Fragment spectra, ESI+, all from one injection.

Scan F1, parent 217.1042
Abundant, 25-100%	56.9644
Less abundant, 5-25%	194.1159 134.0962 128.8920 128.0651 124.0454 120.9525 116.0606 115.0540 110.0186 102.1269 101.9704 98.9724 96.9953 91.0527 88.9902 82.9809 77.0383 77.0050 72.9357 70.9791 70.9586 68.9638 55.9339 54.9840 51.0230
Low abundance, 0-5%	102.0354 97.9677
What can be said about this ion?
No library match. No confident formula. By mass alone: 115.0540 C9H7+, 77.0383 C6H5+, 51.0230 C4H3+. RT 29 s.

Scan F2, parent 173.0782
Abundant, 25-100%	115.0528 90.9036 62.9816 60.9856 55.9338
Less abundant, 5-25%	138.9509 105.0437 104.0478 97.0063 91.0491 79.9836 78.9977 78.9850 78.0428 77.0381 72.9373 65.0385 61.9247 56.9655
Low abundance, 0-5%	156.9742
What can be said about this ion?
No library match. No confident formula. RT 30 s.

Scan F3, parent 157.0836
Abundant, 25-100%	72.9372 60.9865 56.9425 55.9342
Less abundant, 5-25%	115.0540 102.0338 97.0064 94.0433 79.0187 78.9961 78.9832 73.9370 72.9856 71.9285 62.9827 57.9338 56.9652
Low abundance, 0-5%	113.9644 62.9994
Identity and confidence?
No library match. No confident formula. RT 32 s.

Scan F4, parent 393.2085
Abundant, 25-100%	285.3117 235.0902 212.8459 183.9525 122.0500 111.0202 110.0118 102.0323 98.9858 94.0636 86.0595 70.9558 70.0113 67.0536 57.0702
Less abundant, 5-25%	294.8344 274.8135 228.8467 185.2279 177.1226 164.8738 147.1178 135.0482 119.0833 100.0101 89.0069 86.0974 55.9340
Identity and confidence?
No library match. No confident formula. By mass alone: 86.0595 C4H8NO+, 67.0536 C5H7+, 57.0702 C4H9+. RT 177 s.

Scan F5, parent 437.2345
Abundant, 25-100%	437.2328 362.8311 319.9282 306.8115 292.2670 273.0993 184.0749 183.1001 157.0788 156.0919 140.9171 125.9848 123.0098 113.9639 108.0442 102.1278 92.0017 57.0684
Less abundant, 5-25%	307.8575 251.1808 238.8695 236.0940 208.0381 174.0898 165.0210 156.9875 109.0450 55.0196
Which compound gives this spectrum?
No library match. No confident formula. By mass alone: 108.0442 C6H6NO+, 102.1278 C6H16N+. RT 195 s.

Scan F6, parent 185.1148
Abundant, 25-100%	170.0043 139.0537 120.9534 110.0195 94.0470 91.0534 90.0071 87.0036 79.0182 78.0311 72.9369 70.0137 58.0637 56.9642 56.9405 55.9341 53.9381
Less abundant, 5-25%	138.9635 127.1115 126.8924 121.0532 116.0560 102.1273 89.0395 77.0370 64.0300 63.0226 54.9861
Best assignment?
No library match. No confident formula. RT 205 s.

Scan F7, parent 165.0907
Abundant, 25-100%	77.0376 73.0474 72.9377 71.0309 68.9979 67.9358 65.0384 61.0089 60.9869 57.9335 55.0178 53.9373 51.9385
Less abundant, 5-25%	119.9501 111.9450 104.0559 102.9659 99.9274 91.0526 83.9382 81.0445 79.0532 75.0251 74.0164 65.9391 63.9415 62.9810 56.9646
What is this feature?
The ion is C10H13O2+. Much of the strong signal is not assigned to this ion. RT 215 s.

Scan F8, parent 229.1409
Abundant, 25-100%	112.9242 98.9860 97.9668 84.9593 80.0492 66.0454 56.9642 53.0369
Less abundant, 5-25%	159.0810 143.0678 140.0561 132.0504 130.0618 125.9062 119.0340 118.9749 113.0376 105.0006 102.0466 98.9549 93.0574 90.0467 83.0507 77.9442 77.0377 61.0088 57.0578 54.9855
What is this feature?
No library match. No confident formula. By mass alone: 80.0492 C5H6N+. RT 221 s.

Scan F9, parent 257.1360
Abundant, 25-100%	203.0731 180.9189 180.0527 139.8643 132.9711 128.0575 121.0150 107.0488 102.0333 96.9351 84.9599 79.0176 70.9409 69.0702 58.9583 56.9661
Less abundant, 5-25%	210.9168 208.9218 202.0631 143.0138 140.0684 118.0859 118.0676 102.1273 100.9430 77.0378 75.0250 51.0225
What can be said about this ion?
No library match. No confident formula. By mass alone: 118.0859 C5H12NO2+, 102.1273 C6H16N+, 102.0333 C7H4N+, 77.0378 C6H5+, 69.0702 C5H9+, 51.0225 C4H3+. RT 260 s.

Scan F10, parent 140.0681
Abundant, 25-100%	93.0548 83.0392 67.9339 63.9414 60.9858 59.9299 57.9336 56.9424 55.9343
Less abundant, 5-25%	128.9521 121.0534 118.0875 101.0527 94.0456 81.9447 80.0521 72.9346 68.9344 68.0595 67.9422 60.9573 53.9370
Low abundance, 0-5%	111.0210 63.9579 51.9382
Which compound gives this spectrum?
Likely inorganic or metal-containing ion. A better scan would help confirm this. RT 263 s.

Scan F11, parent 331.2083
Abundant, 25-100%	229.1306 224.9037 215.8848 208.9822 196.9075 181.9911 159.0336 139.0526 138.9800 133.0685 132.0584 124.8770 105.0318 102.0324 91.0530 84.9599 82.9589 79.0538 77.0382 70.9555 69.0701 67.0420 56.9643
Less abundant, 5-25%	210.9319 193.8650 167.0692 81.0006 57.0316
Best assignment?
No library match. No confident formula. By mass alone: 79.0538 C6H7+, 77.0382 C6H5+, 69.0701 C5H9+. RT 295 s.

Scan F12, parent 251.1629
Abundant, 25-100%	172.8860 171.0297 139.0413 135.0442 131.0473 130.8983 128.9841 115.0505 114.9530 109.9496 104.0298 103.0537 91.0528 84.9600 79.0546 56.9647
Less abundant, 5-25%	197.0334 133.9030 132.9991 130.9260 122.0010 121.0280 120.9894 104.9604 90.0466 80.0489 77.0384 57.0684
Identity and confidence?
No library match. No confident formula. By mass alone: 103.0537 C8H7+, 79.0546 C6H7+, 77.0384 C6H5+. RT 301 s.

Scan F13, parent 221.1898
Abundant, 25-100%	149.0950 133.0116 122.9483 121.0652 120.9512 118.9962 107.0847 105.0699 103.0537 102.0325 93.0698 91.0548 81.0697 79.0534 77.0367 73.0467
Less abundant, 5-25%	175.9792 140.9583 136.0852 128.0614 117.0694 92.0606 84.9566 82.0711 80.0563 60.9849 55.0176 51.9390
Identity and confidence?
The ion is C15H25O+. Much of the strong signal is not assigned to this ion. RT 319 s.

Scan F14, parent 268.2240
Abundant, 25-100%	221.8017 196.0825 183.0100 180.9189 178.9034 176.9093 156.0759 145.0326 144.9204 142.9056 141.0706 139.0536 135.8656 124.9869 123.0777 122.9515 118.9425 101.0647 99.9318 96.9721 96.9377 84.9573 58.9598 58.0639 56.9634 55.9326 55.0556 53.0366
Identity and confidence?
The ion is C14H31NNaO2+. This ion alone may not settle the call. Much of the strong signal is not assigned to this ion. RT 387 s.

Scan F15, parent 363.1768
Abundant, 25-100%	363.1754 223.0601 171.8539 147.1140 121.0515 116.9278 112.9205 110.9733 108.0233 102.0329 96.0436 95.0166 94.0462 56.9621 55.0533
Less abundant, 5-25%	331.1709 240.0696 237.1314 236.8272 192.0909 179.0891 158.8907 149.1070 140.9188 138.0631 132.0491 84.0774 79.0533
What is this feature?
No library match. No confident formula. By mass alone: 149.1070 C9H13N2+. RT 392 s.

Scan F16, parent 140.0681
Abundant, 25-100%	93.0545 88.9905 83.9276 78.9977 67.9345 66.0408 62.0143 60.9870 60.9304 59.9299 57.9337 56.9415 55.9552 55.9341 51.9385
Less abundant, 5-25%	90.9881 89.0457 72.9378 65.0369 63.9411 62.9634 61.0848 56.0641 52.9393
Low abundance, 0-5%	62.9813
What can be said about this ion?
Likely inorganic or metal-containing ion. RT 396 s.

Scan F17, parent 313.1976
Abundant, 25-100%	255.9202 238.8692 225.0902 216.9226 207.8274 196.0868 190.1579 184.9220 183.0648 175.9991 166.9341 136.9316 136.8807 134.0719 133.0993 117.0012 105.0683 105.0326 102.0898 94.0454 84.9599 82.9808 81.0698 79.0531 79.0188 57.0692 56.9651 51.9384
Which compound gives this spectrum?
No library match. No confident formula. By mass alone: 81.0698 C6H9+, 57.0692 C4H9+. RT 409 s.

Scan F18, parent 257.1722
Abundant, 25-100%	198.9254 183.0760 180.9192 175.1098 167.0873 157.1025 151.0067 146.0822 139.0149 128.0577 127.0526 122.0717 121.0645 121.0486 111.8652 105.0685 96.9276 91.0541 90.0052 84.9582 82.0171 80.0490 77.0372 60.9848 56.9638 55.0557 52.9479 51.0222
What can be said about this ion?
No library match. No confident formula. By mass alone: 80.0490 C5H6N+, 51.0222 C4H3+. RT 417 s.

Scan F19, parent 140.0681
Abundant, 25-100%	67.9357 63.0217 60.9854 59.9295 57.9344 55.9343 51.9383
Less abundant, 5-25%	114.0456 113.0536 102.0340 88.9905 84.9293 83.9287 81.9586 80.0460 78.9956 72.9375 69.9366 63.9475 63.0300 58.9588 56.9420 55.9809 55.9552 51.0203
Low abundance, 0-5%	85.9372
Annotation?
Likely inorganic or metal-containing ion. RT 426 s.

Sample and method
Listed for the study as a whole: bacterial community associated with wheatgrass, Agropyron cristatum
Instrument: Agilent iFunnel 6550 Q-ToF LC/MS System
Study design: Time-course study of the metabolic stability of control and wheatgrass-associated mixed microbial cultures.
Material: mixed microbial culture
Data set: Metabolic output from Wheatgrass Mixed Microbial Culture
